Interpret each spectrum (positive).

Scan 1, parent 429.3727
# abundant
165.0905 [C10H13O2+], 429.3731 [precursor]
# less abundant
137.0968, 149.0972, 163.1128, 166.0942, 177.0899 [C11H13O2+], 191.1058 [C12H15O2+], 205.1233, 219.1387
Assignment: The ion is C29H49O2+. A better scan would help confirm this. Confidence 0.96. tR 8.2 min.

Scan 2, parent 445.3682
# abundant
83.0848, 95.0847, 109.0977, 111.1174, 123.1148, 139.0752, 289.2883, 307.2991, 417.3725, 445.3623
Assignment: The ion is C29H49O3+. tR 8.2 min.

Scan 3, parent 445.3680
# abundant
83.0862 [C6H11+], 85.1013 [C6H13+], 95.0854 [C7H11+], 107.0851 [C8H11+], 111.1160 [C8H15+], 139.0739 [C8H11O2+], 307.3035, 308.3007, 417.3690 [C28H49O2+ loss of CO], 445.3674 [precursor]
Assignment: Tentative composition C29H49O3+. Confidence 0.59. tR 8.2 min.

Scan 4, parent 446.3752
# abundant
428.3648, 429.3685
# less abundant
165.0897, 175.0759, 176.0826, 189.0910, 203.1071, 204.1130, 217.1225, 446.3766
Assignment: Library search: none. Candidate ion formulas, none certain: C27H48N3O2+, score 0.41; C25H53NO3P+, score 0.12. Mass differences fit H2O to 428.3648. tR 8.5 min.

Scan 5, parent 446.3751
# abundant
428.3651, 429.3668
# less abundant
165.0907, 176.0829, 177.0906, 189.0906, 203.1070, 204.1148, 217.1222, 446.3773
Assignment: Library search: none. Candidate ion formulas, none certain: C25H53NO3P+, score 0.17. tR 8.5 min.

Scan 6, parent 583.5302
# abundant
83.0854 [C6H11+], 97.1002 [C7H13+], 135.1163 [C10H15+], 227.2014, 247.2408 [C18H31+], 255.2316 [C16H31O2+], 265.2521 [C18H33O+], 283.2637 [C18H35O2+]
# less abundant
95.0838, 284.2671
Assignment: Ion C36H71O5+, likely [M+H]+ of C36H70O5; structure open. Confidence 0.90. tR 8.5 min.
Candidates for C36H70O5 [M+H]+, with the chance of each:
12-(12-hydroxyoctadecanoyloxy)octadecanoic acid, CCCCCCC(O)CCCCCCCCCCC(=O)OC(CCCCCC)CCCCCCCCCCC(=O)O (0.07)
12-(7-hydroxyoctadecanoyloxy)octadecanoic acid, CCCCCCCCCCCC(O)CCCCCC(=O)OC(CCCCCC)CCCCCCCCCCC(=O)O (0.05)
18-(18-hydroxyoctadecanoyloxy)octadecanoic acid, O=C(O)CCCCCCCCCCCCCCCCCOC(=O)CCCCCCCCCCCCCCCCCO (0.03)
other (0.85)

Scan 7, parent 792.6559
# abundant
227.2012 [C14H27O2+], 283.2639 [C18H35O2+], 792.6558 [precursor]
# less abundant
228.2049, 255.2325 [C16H31O2+], 284.2664, 309.2792 [C20H37O2+], 311.2943 [C20H39O2+], 312.2987, 790.6456
Assignment: Tentative composition C44H90NO10+. Confidence 0.59. tR 8.6 min.
Candidates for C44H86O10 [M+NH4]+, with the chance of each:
CCCCCCCCCCCCCCCCCC(=O)OCCOCCOCCOCCOCCOCCOCCOC(=O)CCCCCCCCCCC (0.44)
other (0.56)

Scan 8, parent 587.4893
# abundant
227.2010 [C14H27O2+], 255.2320 [C16H31O2+]
# less abundant
171.1412, 199.1695 [C12H23O2+], 228.2038, 256.2357, 283.2641
# low abundance
200.1725, 311.2918 [C20H39O2+], 312.2954
Assignment: Tentative composition C34H67O7+. A better scan would help confirm this. Confidence 0.86. tR 8.6 min.

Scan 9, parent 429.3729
# abundant
165.0906 [C10H13O2+], 429.3735 [precursor]
# less abundant
137.0962 [C9H13O+], 149.0939, 163.1115 [C11H15O+], 166.0952, 177.0904 [C11H13O2+], 191.1046, 203.1043, 205.1216 [C13H17O2+]
Assignment: Ion C29H49O2+, likely [M+H]+ of C29H48O2; structure open. Confidence 0.72. tR 8.7 min.
Candidates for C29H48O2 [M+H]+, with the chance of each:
Cc1c(C)c2c(c(C)c1O)C=CC(C)(CCCC(C)CCCC(C)CCCC(C)C)O2 (0.30)
Cc1c(C)c2c(c(C)c1O)CCC(C)(CCCC(C)CCCC(C)CCC1CC1C)O2 (0.03)
other (0.67)

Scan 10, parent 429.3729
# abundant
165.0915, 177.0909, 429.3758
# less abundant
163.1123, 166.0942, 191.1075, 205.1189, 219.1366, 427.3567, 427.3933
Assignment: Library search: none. Candidate ion formulas, none certain: C29H49O2+, score 0.68. Under C29H49O2+: main product ions: 219.1366 C14H19O2+, 177.0909 C11H13O2+, 165.0915 C10H13O2+. tR 8.8 min.

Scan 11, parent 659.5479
# abundant
227.2009 [C14H27O2+], 255.2318 [C16H31O2+], 283.2634 [C18H35O2+]
# less abundant
228.2049, 256.2350, 284.2666
# low abundance
199.1682
Assignment: Tentative composition C38H75O8+. This ion alone may not settle the call. Confidence 0.63. tR 8.9 min.

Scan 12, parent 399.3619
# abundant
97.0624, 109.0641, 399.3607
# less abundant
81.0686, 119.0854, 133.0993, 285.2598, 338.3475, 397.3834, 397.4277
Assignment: Ion C28H47O+, likely [M+H]+ of C28H46O; structure open. tR 9.0 min.

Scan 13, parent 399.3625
# abundant
97.0647 [C6H9O+], 109.0651 [C7H9O+], 399.3611 [precursor]
# less abundant
81.0704 [C6H9+], 397.4217
# low abundance
95.0848 [C7H11+], 123.0806 [C8H11O+], 381.3493 [C28H45+ loss of H2O], 397.3484, 397.3787
Assignment: Ion C28H47O+, likely [M+H]+ of C28H46O; structure open. Confidence 0.79. tR 9.0 min.
Candidates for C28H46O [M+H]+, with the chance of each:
campest-4-en-3-one, CC(C)C(C)CCC(C)C1CCC2C3CCC4=CC(=O)CCC4(C)C3CCC12C (0.15)
CCC(C)CCCC(C)C1CCC2C3CCC4=CC(=O)CCC4(C)C3CCC12C (0.14)
CCC(CCCC(C)C)C1CCC2C3CCC4=CC(=O)CCC4(C)C3CCC12C (0.08)
CC(C)CCCC(C)C1CCC2C3C(C)CC4=CC(=O)CCC4(C)C3CCC12C (0.07)
CCC(CCCC1CCC2C3CCC4=CC(=O)CCC4(C)C3CCC12C)C(C)C (0.04)
other (0.52)

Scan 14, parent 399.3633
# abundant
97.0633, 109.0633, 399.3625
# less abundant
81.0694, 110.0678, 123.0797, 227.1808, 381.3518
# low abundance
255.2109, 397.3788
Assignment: The ion is C28H47O+. A better scan would help confirm this. tR 9.0 min.

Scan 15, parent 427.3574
# abundant
165.0910 [C10H13O2+], 203.1062 [C13H15O2+], 427.3567 [precursor]
# less abundant
166.0929, 174.1027, 191.1037, 204.1099, 205.1227 [C13H17O2+], 219.1392, 231.1363 [C15H19O2+]
Assignment: The ion is C29H47O2+. A better scan would help confirm this. Confidence 0.91. tR 9.0 min.
Candidates, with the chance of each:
CC(C)=CCCC(C)=CCCC(C)CCCC1(C)CCc2c(C)c(O)c(C)c(C)c2O1 as [M+H]+ (0.23)
Cc1c(C)c2c(c(C)c1O)CC(=O)C(C)(CCCC(C)CCCC(C)CCCC(C)C)O2 as [M+H-H2O]+ (0.06)
other (0.71)

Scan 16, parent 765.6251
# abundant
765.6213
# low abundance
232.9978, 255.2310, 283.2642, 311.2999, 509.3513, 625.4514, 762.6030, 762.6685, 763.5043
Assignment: Tentative composition C44H86NaO8+. This ion alone may not settle the call. tR 9.1 min.

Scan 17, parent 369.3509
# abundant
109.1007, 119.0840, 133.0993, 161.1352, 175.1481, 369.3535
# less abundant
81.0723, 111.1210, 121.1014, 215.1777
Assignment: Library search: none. No confident formula. Small ions: 121.1014 C9H13+, 109.1007 C8H13+. tR 9.2 min.

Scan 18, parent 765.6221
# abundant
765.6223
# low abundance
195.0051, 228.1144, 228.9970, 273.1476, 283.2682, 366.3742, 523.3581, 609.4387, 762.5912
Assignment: Tentative composition C44H86NaO8+. This ion alone may not settle the call. tR 9.2 min.

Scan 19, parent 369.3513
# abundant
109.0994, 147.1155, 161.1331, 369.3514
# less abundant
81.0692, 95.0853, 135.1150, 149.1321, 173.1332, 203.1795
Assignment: The ion is C27H45+. tR 9.2 min.

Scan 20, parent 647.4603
# abundant
347.1757 [C20H28O3P+], 647.4587 [precursor]
# less abundant
147.1171 [C11H15+], 235.0521, 291.1124 [C16H20O3P+], 348.1773, 385.2321, 441.2927
# low abundance
109.0781, 132.0945
Assignment: [M+H]+ of C42H63O3P; best candidate, uncertain: Irgafos 168, CC(C)(C)c1ccc(OP(Oc2ccc(C(C)(C)C)cc2C(C)(C)C)Oc2ccc(C(C)(C)C)cc2C(C)(C)C)c(C(C)(C)C)c1. Confidence 0.65. tR 9.2 min.
Candidates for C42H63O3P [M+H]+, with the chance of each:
Irgafos 168, CC(C)(C)c1ccc(OP(Oc2ccc(C(C)(C)C)cc2C(C)(C)C)Oc2ccc(C(C)(C)C)cc2C(C)(C)C)c(C(C)(C)C)c1 (0.65)
tris[2-tert-butyl-4-(2-methylpropyl)phenyl] phosphite, CC(C)Cc1ccc(OP(Oc2ccc(CC(C)C)cc2C(C)(C)C)Oc2ccc(CC(C)C)cc2C(C)(C)C)c(C(C)(C)C)c1 (0.03)
other (0.32)

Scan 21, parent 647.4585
# abundant
147.1163 [C11H15+], 235.0496 [C12H12O3P+], 291.1172 [C23H15+], 347.1757 [C20H28O3P+], 647.4583 [precursor]
# less abundant
132.0947, 148.1199, 159.0217, 189.1632 [C14H21+], 441.2952
Assignment: [M+H]+ of C42H63O3P; best candidate, uncertain: Irgafos 168, CC(C)(C)c1ccc(OP(Oc2ccc(C(C)(C)C)cc2C(C)(C)C)Oc2ccc(C(C)(C)C)cc2C(C)(C)C)c(C(C)(C)C)c1. Confidence 0.66. tR 9.2 min.
Candidates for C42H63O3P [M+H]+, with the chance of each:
Irgafos 168, CC(C)(C)c1ccc(OP(Oc2ccc(C(C)(C)C)cc2C(C)(C)C)Oc2ccc(C(C)(C)C)cc2C(C)(C)C)c(C(C)(C)C)c1 (0.66)
tris[2-tert-butyl-4-(2-methylpropyl)phenyl] phosphite, CC(C)Cc1ccc(OP(Oc2ccc(CC(C)C)cc2C(C)(C)C)Oc2ccc(CC(C)C)cc2C(C)(C)C)c(C(C)(C)C)c1 (0.03)
other (0.31)

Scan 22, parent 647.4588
# abundant
347.1800 [C27H23+], 647.4591 [precursor]
# less abundant
132.0936 [C10H12+•], 147.1165 [C11H15+], 148.1212, 235.0509 [C12H12O3P+], 291.1157 [C23H15+], 441.2897
# low abundance
133.1021, 236.0550
Assignment: [M+H]+ of C42H63O3P; best candidate, uncertain: Irgafos 168, CC(C)(C)c1ccc(OP(Oc2ccc(C(C)(C)C)cc2C(C)(C)C)Oc2ccc(C(C)(C)C)cc2C(C)(C)C)c(C(C)(C)C)c1. Confidence 0.65. tR 9.2 min.
Candidates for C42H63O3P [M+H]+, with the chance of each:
Irgafos 168, CC(C)(C)c1ccc(OP(Oc2ccc(C(C)(C)C)cc2C(C)(C)C)Oc2ccc(C(C)(C)C)cc2C(C)(C)C)c(C(C)(C)C)c1 (0.65)
tris[2-tert-butyl-4-(2-methylpropyl)phenyl] phosphite, CC(C)Cc1ccc(OP(Oc2ccc(CC(C)C)cc2C(C)(C)C)Oc2ccc(CC(C)C)cc2C(C)(C)C)c(C(C)(C)C)c1 (0.03)
other (0.32)

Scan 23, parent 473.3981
# abundant
165.0921, 207.1003 [C12H15O3+]
# less abundant
149.0993, 153.0889, 195.1013 [C11H15O3+], 208.1015, 430.3828, 431.3830
# low abundance
125.1373, 471.3165
Assignment: [M+H]+ of C31H52O3: alpha-TOCHOPHERYL ACETATE, CC(=O)Oc1c(C)c(C)c2c(c1C)CCC(C)(CCCC(C)CCCC(C)CCCC(C)C)O2, or an isomer much like it. Class: Prenol lipids. A better scan would help confirm this. Confidence 0.93. tR 9.2 min.
Candidates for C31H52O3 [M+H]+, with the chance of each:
alpha-TOCHOPHERYL ACETATE, CC(=O)Oc1c(C)c(C)c2c(c1C)CCC(C)(CCCC(C)CCCC(C)CCCC(C)C)O2 (0.36)
Cc1c(C)c2c(c(C)c1OCC=O)CCC(C)(CCCC(C)CCCC(C)CCCC(C)C)O2 (0.11)
CCC1COc2c(C)c(C)c(OC(C)=O)c(C)c2C1CCC(C)CCCC(C)CCCC(C)C (0.08)
CC(=O)Oc1c(C)c(C)c2c(c1C)CC(C)(C)C(CCC(C)CCCC(C)CCCC(C)C)O2 (0.06)
other (0.39)

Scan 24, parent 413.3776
# abundant
97.0647 [C6H9O+], 109.0645 [C7H9O+], 413.3767 [precursor]
# less abundant
147.1162 [C11H15+], 395.3631
# low abundance
120.0847, 123.0794 [C8H11O+], 123.1141, 133.1013 [C10H13+], 355.3485
Assignment: Ion C29H49O+, likely [M+H]+ of C29H48O; structure open. Confidence 0.79. tR 9.3 min.
Candidates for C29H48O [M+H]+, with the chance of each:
CCC1CC2=CC(=O)CCC2(C)C2CCC3(C)C(C(C)CCCC(C)C)CCC3C12 (0.10)
CC(C)C(C)CCC(C)C1CCC2C3C(C)CC4=CC(=O)CCC4(C)C3CCC12C (0.06)
CC(C)CCCC(C)C1CCC2C3C(CCC12C)C1(C)CCC(=O)C=C1CC3(C)C (0.05)
other (0.79)

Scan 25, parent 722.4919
# abundant
251.0473, 327.0788, 383.1400, 439.2043 [C26H32O4P+], 495.2659 [C30H40O4P+], 496.2691, 551.3303, 607.3884 [C38H56O4P+], 663.4522 [C42H64O4P+ loss of C2H5NO], 664.4607 [C42H65O4P+•]
Assignment: Tentative composition C44H69NO5P+. Confidence 0.58. tR 9.3 min.

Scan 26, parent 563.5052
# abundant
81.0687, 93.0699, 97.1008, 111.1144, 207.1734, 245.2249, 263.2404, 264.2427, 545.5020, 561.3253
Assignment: Tentative composition C36H67O4+. tR 9.4 min.

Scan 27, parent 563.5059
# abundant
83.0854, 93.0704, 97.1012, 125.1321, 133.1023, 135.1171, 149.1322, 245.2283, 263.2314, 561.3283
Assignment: Tentative composition C36H67O4+. A better scan would help confirm this. tR 9.4 min.

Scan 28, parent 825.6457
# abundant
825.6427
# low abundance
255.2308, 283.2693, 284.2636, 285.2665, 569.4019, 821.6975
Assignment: Tentative composition C46H90NaO10+. tR 9.5 min.

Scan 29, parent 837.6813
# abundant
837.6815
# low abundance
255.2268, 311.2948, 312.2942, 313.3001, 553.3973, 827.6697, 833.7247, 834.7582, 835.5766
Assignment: Tentative composition C48H94NaO9+. This ion alone may not settle the call. tR 9.9 min.

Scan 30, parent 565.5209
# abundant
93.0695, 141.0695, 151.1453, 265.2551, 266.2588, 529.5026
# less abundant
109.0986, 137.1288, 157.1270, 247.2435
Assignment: Tentative composition C36H69O4+. tR 9.9 min.

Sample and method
Species: Homo sapiens
Acquired on: maXis
Study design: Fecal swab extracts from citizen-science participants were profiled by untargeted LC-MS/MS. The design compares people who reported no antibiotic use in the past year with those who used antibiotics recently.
Material: feces (swab extract)
Method: RP C18 LC-MS/MS positive, maXis qTOF
Extract: 90% ethanol
Project: AMG 500 antibiotics 09222016
Accession: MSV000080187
